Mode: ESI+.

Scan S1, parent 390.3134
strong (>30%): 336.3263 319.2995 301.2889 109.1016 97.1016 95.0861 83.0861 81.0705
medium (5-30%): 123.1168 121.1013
Low-mass fragments fit 123.1168 C9H15+, 121.1013 C9H13+, 109.1016 C8H13+, 97.1016 C7H13+, 95.0861 C7H11+, 83.0861 C6H11+, 81.0705 C6H9+. Formula: undetermined. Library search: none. RT = 612 s

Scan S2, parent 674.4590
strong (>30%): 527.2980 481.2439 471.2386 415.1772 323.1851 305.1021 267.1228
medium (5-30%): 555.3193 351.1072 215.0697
Formula: undetermined. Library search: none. RT = 616 s

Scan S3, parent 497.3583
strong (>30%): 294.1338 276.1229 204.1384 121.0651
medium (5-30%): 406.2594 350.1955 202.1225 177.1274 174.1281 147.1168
Low-mass fragments fit 174.1281 C12H16N+, 147.1168 C11H15+, 121.0651 C8H9O+. Candidate ion formulas, none certain: C27H49N2O6+ (score 0.30, explains 68%). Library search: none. RT = 621 s

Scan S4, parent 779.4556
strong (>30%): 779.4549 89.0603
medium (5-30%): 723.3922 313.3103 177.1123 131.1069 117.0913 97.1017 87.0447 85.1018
Losses from the precursor: C4H8 to 723.3922. Low-mass fragments fit 131.1069 C7H15O2+, 117.0913 C6H13O2+, 97.1017 C7H13+, 89.0603 C4H9O2+, 87.0447 C4H7O2+, 85.1018 C6H13+. Commonly read as 89.0603 (polyethylene glycol unit), though other structures fit. Formula: undetermined. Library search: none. RT = 637 s

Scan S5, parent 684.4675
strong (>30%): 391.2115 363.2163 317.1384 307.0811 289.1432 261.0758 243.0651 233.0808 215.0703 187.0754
Formula: undetermined. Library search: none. RT = 647 s

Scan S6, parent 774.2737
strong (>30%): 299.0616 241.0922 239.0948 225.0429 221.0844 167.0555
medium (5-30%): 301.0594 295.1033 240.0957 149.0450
Likely siloxane background ion. Estimated probability 0.95. RT = 723 s

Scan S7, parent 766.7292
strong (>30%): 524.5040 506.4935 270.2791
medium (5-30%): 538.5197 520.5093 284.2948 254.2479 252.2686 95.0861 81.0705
Likely formula C48H95NO5 ([M+H]+, ion C48H96NO5+). Likely class: Fatty Acyls. Estimated probability 0.99. RT = 735 s.
Peaks: 81.0705 = C6H9+; 95.0861 = C7H11+; 252.2686 = C17H34N+; 254.2479 = C16H32NO+; 270.2791 = C17H36NO+; 284.2948 = C18H38NO+; 506.4935 = C33H64NO2+; 520.5093 = C34H66NO2+; 524.5040 = C33H66NO3+; 538.5197 = C34H68NO3+
Chance of each structure for C48H95NO5 [M+H]+: CCCCCCCCCCCCCCC(=O)OC(CCCCCCCCCCCCC)CC(=O)NC(CO)C(O)CCCCCCCCCCCCCC: 0.30; CCCCCCCCCCCCCCC(=O)OCCCCCCCCCCCCCCCC(=O)NC(CO)C(O)CCCCCCCCCCCCCC: 0.05; none of these: 0.65

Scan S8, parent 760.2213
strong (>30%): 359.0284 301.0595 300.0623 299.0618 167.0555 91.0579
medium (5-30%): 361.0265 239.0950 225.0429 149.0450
Low-mass fragments fit 149.0450 C5H9O5+. Formula: undetermined. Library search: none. RT = 769 s

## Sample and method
Species: Mus musculus
MS platform: Q Exactive
Study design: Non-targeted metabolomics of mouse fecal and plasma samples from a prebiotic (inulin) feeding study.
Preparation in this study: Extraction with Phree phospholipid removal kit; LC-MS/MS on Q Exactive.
Sample: treatment: inulin prebiotic; extract: Phree phospholipid removal kit
Study: Plasma and Fecal Samples
Tags: metabolomics, plasma
Repository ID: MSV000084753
